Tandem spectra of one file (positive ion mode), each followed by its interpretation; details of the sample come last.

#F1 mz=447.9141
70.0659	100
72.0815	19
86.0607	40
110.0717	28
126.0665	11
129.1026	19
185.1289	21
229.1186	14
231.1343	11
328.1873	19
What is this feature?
Fragments with one fitting formula: 126.0665 C5H8N3O+, 110.0717 C5H8N3+, 86.0607 C4H8NO+, 72.0815 C4H10N+, 70.0659 C4H8N+. Commonly read as 110.0717 (histidine immonium), 70.0659 (proline immonium), though other structures fit. No confident formula. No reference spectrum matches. Retention time: 439 s.

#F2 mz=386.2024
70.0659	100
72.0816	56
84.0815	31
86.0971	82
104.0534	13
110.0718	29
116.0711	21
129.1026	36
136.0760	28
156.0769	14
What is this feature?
Fragments with one fitting formula: 156.0769 C6H10N3O2+, 116.0711 C5H10NO2+, 110.0718 C5H8N3+, 86.0971 C5H12N+, 84.0815 C5H10N+, 72.0816 C4H10N+, 70.0659 C4H8N+. Commonly read as 110.0718 (histidine immonium), 86.0971 (leucine or isoleucine immonium), 84.0815 (lysine or pipecolate immonium), though other structures fit. No confident formula. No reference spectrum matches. Retention time: 433 s.

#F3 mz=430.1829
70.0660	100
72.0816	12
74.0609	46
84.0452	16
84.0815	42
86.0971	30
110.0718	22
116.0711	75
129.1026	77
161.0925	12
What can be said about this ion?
Fragments with one fitting formula: 161.0925 C6H13N2O3+, 116.0711 C5H10NO2+, 110.0718 C5H8N3+, 86.0971 C5H12N+, 84.0815 C5H10N+, 84.0452 C4H6NO+, 74.0609 C3H8NO+, 72.0816 C4H10N+, 70.0660 C4H8N+. Commonly read as 110.0718 (histidine immonium), 86.0971 (leucine or isoleucine immonium), 84.0815 (lysine or pipecolate immonium), though other structures fit. Ranked ion formulas (unconfirmed): C18H28N3O9+ (score 0.37, explains 94%); C19H32N3O4S2+ (score 0.08, explains 97%). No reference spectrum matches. Retention time: 417 s.

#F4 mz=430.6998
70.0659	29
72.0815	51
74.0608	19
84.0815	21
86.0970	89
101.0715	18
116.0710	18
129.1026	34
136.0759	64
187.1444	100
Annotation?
Fragments with one fitting formula: 116.0710 C5H10NO2+, 101.0715 C4H9N2O+, 86.0970 C5H12N+, 84.0815 C5H10N+, 74.0608 C3H8NO+, 72.0815 C4H10N+, 70.0659 C4H8N+. Commonly read as 86.0970 (leucine or isoleucine immonium), 84.0815 (lysine or pipecolate immonium), 70.0659 (proline immonium), though other structures fit. No confident formula. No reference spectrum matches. Retention time: 434 s.

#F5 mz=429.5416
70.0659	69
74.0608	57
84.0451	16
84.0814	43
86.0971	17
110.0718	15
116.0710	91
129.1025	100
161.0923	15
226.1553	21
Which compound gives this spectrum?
Fragments with one fitting formula: 161.0923 C6H13N2O3+, 116.0710 C5H10NO2+, 110.0718 C5H8N3+, 86.0971 C5H12N+, 84.0814 C5H10N+, 84.0451 C4H6NO+, 74.0608 C3H8NO+, 70.0659 C4H8N+. Commonly read as 86.0971 (leucine or isoleucine immonium), 84.0814 (lysine or pipecolate immonium), 84.0451 (glutamate or glutamine fragment), though other structures fit. No confident formula. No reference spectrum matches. Retention time: 415 s.

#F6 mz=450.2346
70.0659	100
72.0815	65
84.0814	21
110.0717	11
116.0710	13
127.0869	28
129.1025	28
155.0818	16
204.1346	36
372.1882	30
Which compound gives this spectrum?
[2M+NH4]+ of C10H16O5; best candidate, uncertain: Lactone G (AA-DEG), O=C1CCCCC(=O)OCCOCCO1. This ion alone may not settle the call. Estimated probability 0.56. Retention time: 420 s.
Assigned peaks: 70.0659 C4H8N+; 72.0815 C4H10N+; 84.0814 C5H10N+; 116.0710 C5H10NO2+; 372.1882 C14H30NO10+ (loss of C6H6)

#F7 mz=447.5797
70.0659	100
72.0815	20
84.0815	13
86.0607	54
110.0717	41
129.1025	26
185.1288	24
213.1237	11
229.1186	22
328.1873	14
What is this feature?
Fragments with one fitting formula: 110.0717 C5H8N3+, 86.0607 C4H8NO+, 84.0815 C5H10N+, 72.0815 C4H10N+, 70.0659 C4H8N+. Commonly read as 110.0717 (histidine immonium), 70.0659 (proline immonium), though other structures fit. No confident formula. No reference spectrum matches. Retention time: 439 s.

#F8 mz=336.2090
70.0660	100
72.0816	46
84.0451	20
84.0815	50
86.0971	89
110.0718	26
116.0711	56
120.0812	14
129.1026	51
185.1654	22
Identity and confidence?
Fragments with one fitting formula: 120.0812 C8H10N+, 116.0711 C5H10NO2+, 86.0971 C5H12N+, 84.0815 C5H10N+, 84.0451 C4H6NO+, 72.0816 C4H10N+, 70.0660 C4H8N+. Commonly read as 86.0971 (leucine or isoleucine immonium), 84.0815 (lysine or pipecolate immonium), 84.0451 (glutamate or glutamine fragment), though other structures fit. Ranked ion formulas (unconfirmed): C19H31NO2P+ (score 0.60, explains 68%). If right, neutral C19H30NO2P, [M+H]+. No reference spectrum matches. Retention time: 436 s.

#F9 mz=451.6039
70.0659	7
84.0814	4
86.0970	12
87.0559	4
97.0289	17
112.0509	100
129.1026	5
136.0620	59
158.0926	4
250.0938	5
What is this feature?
Fragments with one fitting formula: 112.0509 C4H6N3O+, 97.0289 C5H5O2+, 86.0970 C5H12N+, 70.0659 C4H8N+. No confident formula. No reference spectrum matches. Retention time: 430 s.

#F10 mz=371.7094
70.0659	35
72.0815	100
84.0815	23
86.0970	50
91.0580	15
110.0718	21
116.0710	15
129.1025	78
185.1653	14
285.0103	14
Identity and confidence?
Reads as siloxane background ion. This scan alone may not settle the call. Estimated probability 0.93. Retention time: 428 s.

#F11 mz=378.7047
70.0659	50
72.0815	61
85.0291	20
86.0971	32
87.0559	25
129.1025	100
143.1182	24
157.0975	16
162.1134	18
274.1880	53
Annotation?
Fragments with one fitting formula: 162.1134 C7H16NO3+, 87.0559 C3H7N2O+, 86.0971 C5H12N+, 85.0291 C4H5O2+, 72.0815 C4H10N+, 70.0659 C4H8N+. Commonly read as 86.0971 (leucine or isoleucine immonium), 70.0659 (proline immonium), though other structures fit. No confident formula. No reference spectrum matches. Retention time: 429 s.

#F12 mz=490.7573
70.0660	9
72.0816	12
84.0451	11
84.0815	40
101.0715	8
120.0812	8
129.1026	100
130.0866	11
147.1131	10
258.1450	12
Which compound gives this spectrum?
Fragments with one fitting formula: 147.1131 C6H15N2O2+, 120.0812 C8H10N+, 101.0715 C4H9N2O+, 84.0815 C5H10N+, 84.0451 C4H6NO+, 72.0816 C4H10N+, 70.0660 C4H8N+. Commonly read as 84.0815 (lysine or pipecolate immonium), though other structures fit. No confident formula. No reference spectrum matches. Retention time: 414 s.

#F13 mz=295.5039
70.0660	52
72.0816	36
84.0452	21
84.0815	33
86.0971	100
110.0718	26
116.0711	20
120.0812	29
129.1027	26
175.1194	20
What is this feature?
Fragments with one fitting formula: 86.0971 C5H12N+, 84.0815 C5H10N+, 84.0452 C4H6NO+, 72.0816 C4H10N+, 70.0660 C4H8N+. Commonly read as 86.0971 (leucine or isoleucine immonium), 84.0815 (lysine or pipecolate immonium), 84.0452 (glutamate or glutamine fragment), though other structures fit. No confident formula. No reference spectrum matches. Retention time: 427 s.

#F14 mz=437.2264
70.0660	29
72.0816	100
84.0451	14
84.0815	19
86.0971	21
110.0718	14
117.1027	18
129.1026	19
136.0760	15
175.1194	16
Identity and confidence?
Fragments with one fitting formula: 117.1027 C5H13N2O+, 110.0718 C5H8N3+, 86.0971 C5H12N+, 84.0815 C5H10N+, 84.0451 C4H6NO+, 72.0816 C4H10N+, 70.0660 C4H8N+. Commonly read as 86.0971 (leucine or isoleucine immonium), 84.0815 (lysine or pipecolate immonium), 70.0660 (proline immonium), though other structures fit. No confident formula. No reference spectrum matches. Retention time: 421 s.

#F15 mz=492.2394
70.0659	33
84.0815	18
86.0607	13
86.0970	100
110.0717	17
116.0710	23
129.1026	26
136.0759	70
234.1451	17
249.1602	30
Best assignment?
Fragments with one fitting formula: 116.0710 C5H10NO2+, 110.0717 C5H8N3+, 86.0970 C5H12N+, 86.0607 C4H8NO+, 84.0815 C5H10N+, 70.0659 C4H8N+. Commonly read as 110.0717 (histidine immonium), 86.0970 (leucine or isoleucine immonium), 84.0815 (lysine or pipecolate immonium), though other structures fit. No confident formula. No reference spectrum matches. Retention time: 428 s.

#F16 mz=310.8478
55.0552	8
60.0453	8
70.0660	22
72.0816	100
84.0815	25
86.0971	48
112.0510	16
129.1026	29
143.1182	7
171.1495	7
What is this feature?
Fragments with one fitting formula: 86.0971 C5H12N+, 84.0815 C5H10N+, 72.0816 C4H10N+, 70.0660 C4H8N+, 60.0453 C2H6NO+, 55.0552 C4H7+. Commonly read as 86.0971 (leucine or isoleucine immonium), 84.0815 (lysine or pipecolate immonium), 70.0660 (proline immonium), though other structures fit. No confident formula. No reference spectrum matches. Retention time: 419 s.

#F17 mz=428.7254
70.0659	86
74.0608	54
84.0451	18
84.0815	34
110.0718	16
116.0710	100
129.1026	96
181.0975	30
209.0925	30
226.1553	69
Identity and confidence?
Fragments with one fitting formula: 116.0710 C5H10NO2+, 110.0718 C5H8N3+, 84.0815 C5H10N+, 84.0451 C4H6NO+, 74.0608 C3H8NO+, 70.0659 C4H8N+. Commonly read as 110.0718 (histidine immonium), 84.0815 (lysine or pipecolate immonium), 84.0451 (glutamate or glutamine fragment), though other structures fit. No confident formula. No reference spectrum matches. Retention time: 414 s.

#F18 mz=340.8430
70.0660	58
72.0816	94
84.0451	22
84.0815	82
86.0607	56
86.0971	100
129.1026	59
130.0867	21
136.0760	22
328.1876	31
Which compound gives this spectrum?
Fragments with one fitting formula: 86.0971 C5H12N+, 86.0607 C4H8NO+, 84.0815 C5H10N+, 84.0451 C4H6NO+, 72.0816 C4H10N+, 70.0660 C4H8N+. Commonly read as 86.0971 (leucine or isoleucine immonium), 84.0815 (lysine or pipecolate immonium), 84.0451 (glutamate or glutamine fragment), though other structures fit. No confident formula. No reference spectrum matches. Retention time: 419 s.

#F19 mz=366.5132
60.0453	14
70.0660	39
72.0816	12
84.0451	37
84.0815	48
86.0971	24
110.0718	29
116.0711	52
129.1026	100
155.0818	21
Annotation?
Fragments with one fitting formula: 116.0711 C5H10NO2+, 110.0718 C5H8N3+, 86.0971 C5H12N+, 84.0815 C5H10N+, 84.0451 C4H6NO+, 72.0816 C4H10N+, 70.0660 C4H8N+, 60.0453 C2H6NO+. Commonly read as 110.0718 (histidine immonium), 86.0971 (leucine or isoleucine immonium), 84.0815 (lysine or pipecolate immonium), though other structures fit. No confident formula. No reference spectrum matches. Retention time: 411 s.

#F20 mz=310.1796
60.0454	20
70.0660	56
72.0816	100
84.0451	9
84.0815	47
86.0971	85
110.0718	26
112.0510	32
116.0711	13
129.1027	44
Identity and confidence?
Best ion formula, uncertain: C20H24NO2+. This spectrum alone may not be enough to confirm it. Estimated probability 0.51. Retention time: 420 s.
Assigned peaks: 60.0454 C2H6NO+; 70.0660 C4H8N+; 72.0816 C4H10N+; 84.0451 C4H6NO+; 84.0815 C5H10N+; 86.0971 C5H12N+; 116.0711 C5H10NO2+

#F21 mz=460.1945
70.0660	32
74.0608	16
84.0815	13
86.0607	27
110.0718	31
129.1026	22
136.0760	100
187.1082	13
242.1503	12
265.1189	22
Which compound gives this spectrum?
Fragments with one fitting formula: 110.0718 C5H8N3+, 86.0607 C4H8NO+, 84.0815 C5H10N+, 74.0608 C3H8NO+, 70.0660 C4H8N+. Commonly read as 110.0718 (histidine immonium), 70.0660 (proline immonium), though other structures fit. Ranked ion formulas (unconfirmed): C20H26N7O6+ (score 0.12, explains 97%). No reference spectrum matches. Retention time: 412 s.

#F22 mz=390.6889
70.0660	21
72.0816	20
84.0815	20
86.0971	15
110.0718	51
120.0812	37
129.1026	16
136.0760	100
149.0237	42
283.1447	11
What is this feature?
Fragments with one fitting formula: 120.0812 C8H10N+, 110.0718 C5H8N3+, 86.0971 C5H12N+, 84.0815 C5H10N+, 72.0816 C4H10N+, 70.0660 C4H8N+. Commonly read as 120.0812 (phenylalanine immonium), 110.0718 (histidine immonium), 84.0815 (lysine or pipecolate immonium), though other structures fit. No confident formula. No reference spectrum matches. Retention time: 416 s.

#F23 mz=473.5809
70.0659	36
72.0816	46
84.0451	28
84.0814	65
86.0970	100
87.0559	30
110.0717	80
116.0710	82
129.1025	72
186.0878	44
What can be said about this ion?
Fragments with one fitting formula: 116.0710 C5H10NO2+, 110.0717 C5H8N3+, 87.0559 C3H7N2O+, 86.0970 C5H12N+, 84.0814 C5H10N+, 84.0451 C4H6NO+, 72.0816 C4H10N+, 70.0659 C4H8N+. Commonly read as 110.0717 (histidine immonium), 86.0970 (leucine or isoleucine immonium), 84.0814 (lysine or pipecolate immonium), though other structures fit. No confident formula. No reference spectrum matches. Retention time: 425 s.

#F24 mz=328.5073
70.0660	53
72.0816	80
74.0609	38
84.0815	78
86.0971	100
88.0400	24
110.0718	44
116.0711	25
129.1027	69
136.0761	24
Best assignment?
Fragments with one fitting formula: 116.0711 C5H10NO2+, 110.0718 C5H8N3+, 88.0400 C3H6NO2+, 86.0971 C5H12N+, 84.0815 C5H10N+, 74.0609 C3H8NO+, 72.0816 C4H10N+, 70.0660 C4H8N+. Commonly read as 110.0718 (histidine immonium), 86.0971 (leucine or isoleucine immonium), 84.0815 (lysine or pipecolate immonium), though other structures fit. No confident formula. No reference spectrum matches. Retention time: 437 s.

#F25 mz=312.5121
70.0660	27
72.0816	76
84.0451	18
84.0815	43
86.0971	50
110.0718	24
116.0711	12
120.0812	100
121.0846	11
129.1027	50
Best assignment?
Fragments with one fitting formula: 110.0718 C5H8N3+, 86.0971 C5H12N+, 84.0815 C5H10N+, 84.0451 C4H6NO+, 72.0816 C4H10N+, 70.0660 C4H8N+. Commonly read as 110.0718 (histidine immonium), 86.0971 (leucine or isoleucine immonium), 84.0815 (lysine or pipecolate immonium), though other structures fit. No confident formula. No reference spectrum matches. Retention time: 425 s.

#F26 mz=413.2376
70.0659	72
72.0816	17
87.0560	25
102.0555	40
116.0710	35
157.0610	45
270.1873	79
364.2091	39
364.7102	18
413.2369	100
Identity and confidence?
Fragments with one fitting formula: 157.0610 C6H9N2O3+, 116.0710 C5H10NO2+, 102.0555 C4H8NO2+, 87.0560 C3H7N2O+, 72.0816 C4H10N+, 70.0659 C4H8N+. Commonly read as 70.0659 (proline immonium), though other structures fit. No confident formula. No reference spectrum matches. Retention time: 411 s.

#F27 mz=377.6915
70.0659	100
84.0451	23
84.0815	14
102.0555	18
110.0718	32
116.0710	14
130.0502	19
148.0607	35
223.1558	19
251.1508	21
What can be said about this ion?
Fragments with one fitting formula: 130.0502 C5H8NO3+, 116.0710 C5H10NO2+, 110.0718 C5H8N3+, 102.0555 C4H8NO2+, 84.0815 C5H10N+, 84.0451 C4H6NO+, 70.0659 C4H8N+. Commonly read as 110.0718 (histidine immonium), 84.0451 (glutamate or glutamine fragment), 70.0659 (proline immonium), though other structures fit. No confident formula. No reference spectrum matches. Retention time: 422 s.

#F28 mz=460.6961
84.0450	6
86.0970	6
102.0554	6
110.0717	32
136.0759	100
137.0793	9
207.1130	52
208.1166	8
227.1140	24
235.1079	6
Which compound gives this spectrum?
Fragments with one fitting formula: 110.0717 C5H8N3+, 102.0554 C4H8NO2+, 86.0970 C5H12N+, 84.0450 C4H6NO+. Commonly read as 110.0717 (histidine immonium), though other structures fit. No confident formula. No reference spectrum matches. Retention time: 423 s.

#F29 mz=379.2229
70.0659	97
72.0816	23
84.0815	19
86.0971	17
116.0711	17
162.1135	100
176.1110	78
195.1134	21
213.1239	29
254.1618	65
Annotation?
Fragments with one fitting formula: 162.1135 C7H16NO3+, 116.0711 C5H10NO2+, 86.0971 C5H12N+, 84.0815 C5H10N+, 72.0816 C4H10N+, 70.0659 C4H8N+. Commonly read as 86.0971 (leucine or isoleucine immonium), 84.0815 (lysine or pipecolate immonium), 70.0659 (proline immonium), though other structures fit. No confident formula. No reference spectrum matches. Retention time: 419 s.

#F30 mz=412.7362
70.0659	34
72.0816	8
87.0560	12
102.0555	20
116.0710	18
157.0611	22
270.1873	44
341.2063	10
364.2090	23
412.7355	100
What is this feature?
Fragments with one fitting formula: 157.0611 C6H9N2O3+, 116.0710 C5H10NO2+, 102.0555 C4H8NO2+, 87.0560 C3H7N2O+, 72.0816 C4H10N+, 70.0659 C4H8N+. Commonly read as 70.0659 (proline immonium), though other structures fit. No confident formula. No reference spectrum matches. Retention time: 410 s.

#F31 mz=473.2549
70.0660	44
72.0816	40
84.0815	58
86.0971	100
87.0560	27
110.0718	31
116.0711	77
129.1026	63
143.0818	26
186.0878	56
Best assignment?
Fragments with one fitting formula: 143.0818 C6H11N2O2+, 116.0711 C5H10NO2+, 110.0718 C5H8N3+, 87.0560 C3H7N2O+, 86.0971 C5H12N+, 84.0815 C5H10N+, 72.0816 C4H10N+, 70.0660 C4H8N+. Commonly read as 110.0718 (histidine immonium), 86.0971 (leucine or isoleucine immonium), 84.0815 (lysine or pipecolate immonium), though other structures fit. Ranked ion formulas (unconfirmed): C28H33N4O3+ (score 0.08, explains 96%). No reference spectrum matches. Retention time: 425 s.

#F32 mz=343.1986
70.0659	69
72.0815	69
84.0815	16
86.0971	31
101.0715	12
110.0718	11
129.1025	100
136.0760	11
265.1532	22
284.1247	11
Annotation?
Best ion formula, uncertain: C15H27N4O5+. This spectrum alone may not be enough to confirm it. Estimated probability 0.62. Retention time: 436 s.
Assigned peaks: 70.0659 C4H8N+; 72.0815 C4H10N+; 84.0815 C5H10N+; 86.0971 C5H12N+; 101.0715 C4H9N2O+; 110.0718 C5H8N3+; 129.1025 C6H13N2O+; 136.0760 C8H10NO+; 265.1532 C9H21N4O5+ (loss of C6H6); 284.1247 C12H18N3O5+ (loss of C3H9N)

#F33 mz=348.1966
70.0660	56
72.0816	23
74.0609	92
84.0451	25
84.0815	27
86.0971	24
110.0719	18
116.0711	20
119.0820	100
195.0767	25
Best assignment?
Fragments with one fitting formula: 119.0820 C4H11N2O2+, 116.0711 C5H10NO2+, 110.0719 C5H8N3+, 86.0971 C5H12N+, 84.0815 C5H10N+, 84.0451 C4H6NO+, 74.0609 C3H8NO+, 72.0816 C4H10N+, 70.0660 C4H8N+. Commonly read as 110.0719 (histidine immonium), 86.0971 (leucine or isoleucine immonium), 84.0815 (lysine or pipecolate immonium), though other structures fit. No confident formula. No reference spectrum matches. Retention time: 414 s.

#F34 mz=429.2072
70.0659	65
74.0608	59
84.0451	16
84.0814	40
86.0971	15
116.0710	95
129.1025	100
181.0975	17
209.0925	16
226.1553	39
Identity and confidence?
Fragments with one fitting formula: 116.0710 C5H10NO2+, 86.0971 C5H12N+, 84.0814 C5H10N+, 84.0451 C4H6NO+, 74.0608 C3H8NO+, 70.0659 C4H8N+. Commonly read as 86.0971 (leucine or isoleucine immonium), 84.0814 (lysine or pipecolate immonium), 84.0451 (glutamate or glutamine fragment), though other structures fit. No confident formula. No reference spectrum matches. Retention time: 415 s.

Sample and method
Species: Mus musculus
Mass spectrometer: Q-Exactive
Study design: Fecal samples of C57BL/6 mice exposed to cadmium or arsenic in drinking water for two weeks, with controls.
Sample: time: 2 weeks exposure; medium: drinking water; method: nanoLC Q-Exactive positive DDA; strain: C57BL/6; material: feces
Data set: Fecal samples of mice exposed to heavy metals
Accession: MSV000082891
